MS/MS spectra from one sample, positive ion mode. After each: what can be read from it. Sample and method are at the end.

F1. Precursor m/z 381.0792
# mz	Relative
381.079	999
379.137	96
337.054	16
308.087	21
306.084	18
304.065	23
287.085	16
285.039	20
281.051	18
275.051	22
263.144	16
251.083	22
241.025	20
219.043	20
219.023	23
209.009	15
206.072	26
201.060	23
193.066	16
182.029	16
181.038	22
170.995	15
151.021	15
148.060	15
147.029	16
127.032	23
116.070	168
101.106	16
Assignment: No formula scored well. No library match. RT 17 s.

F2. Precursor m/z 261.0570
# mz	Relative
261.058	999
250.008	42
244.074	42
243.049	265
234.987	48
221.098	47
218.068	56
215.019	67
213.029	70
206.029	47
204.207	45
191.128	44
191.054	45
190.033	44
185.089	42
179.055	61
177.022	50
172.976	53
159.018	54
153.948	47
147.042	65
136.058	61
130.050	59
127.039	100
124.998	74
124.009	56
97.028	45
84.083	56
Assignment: Best ion formula, uncertain: C8H14NaO8+. A better scan would help confirm this. RT 22 s.

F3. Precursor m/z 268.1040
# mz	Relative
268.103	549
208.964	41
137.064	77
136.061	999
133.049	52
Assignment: [M+H]+ of C10H13N5O4, probably Adenosine, Nc1ncnc2c1ncn2C1OC(CO)C(O)C1O. Estimated probability 0.76. RT 31 s.
Chance of each structure for C10H13N5O4 [M+H]+: Adenosine, Nc1ncnc2c1ncn2C1OC(CO)C(O)C1O (0.76); other (0.24)
Annotated peaks: m/z 133.049 C5H9O4+ (piece *C1OC(CO)C(O)C1O); m/z 136.061 C5H6N5+ protonated adenine; m/z 268.103 C10H14N5O4+ (precursor)

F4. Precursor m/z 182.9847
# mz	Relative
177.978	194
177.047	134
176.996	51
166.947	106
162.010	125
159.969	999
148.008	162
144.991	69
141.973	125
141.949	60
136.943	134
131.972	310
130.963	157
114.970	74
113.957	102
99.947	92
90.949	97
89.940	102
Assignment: Likely inorganic or metal-containing ion. A better scan would help confirm this. Estimated probability 0.78. RT 44 s.

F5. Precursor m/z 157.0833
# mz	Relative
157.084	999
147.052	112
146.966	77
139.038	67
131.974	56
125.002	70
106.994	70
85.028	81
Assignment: Best ion formula, uncertain: C6H14NaO3+. This spectrum alone may not be enough to confirm it. RT 64 s.

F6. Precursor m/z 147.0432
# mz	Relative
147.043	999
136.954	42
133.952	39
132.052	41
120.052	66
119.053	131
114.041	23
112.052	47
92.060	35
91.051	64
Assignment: Best ion formula, uncertain: C9H7O2+. A better scan would help confirm this. RT 76 s.

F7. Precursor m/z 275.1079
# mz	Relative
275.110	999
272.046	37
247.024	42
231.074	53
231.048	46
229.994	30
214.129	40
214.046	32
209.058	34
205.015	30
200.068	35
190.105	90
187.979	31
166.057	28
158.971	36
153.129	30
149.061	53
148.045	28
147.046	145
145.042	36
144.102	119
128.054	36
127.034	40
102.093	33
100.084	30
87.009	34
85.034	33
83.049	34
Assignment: No formula scored well. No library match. RT 77 s.

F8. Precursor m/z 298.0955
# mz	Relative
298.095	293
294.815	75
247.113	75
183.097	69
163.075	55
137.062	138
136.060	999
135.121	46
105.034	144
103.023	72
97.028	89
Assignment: [M+H]+ of C11H15N5O3S, probably 5'-methylthioadenosine, CSCC1OC(n2cnc3c(N)ncnc32)C(O)C1O. Estimated probability 0.76. RT 79 s.
Chance of each structure for C11H15N5O3S [M+H]+: 5'-methylthioadenosine, CSCC1OC(n2cnc3c(N)ncnc32)C(O)C1O (0.76); other (0.24)
Annotated peaks: m/z 97.028 C5H5O2+; m/z 105.034 C7H5O+; m/z 136.060 C5H6N5+ protonated adenine; m/z 298.095 C11H16N5O3S+ (precursor)

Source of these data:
Source: Citrus medica
Instrument: maXis 4G
Extract: ethanol
Strain: Citron
Material: leaf
Project: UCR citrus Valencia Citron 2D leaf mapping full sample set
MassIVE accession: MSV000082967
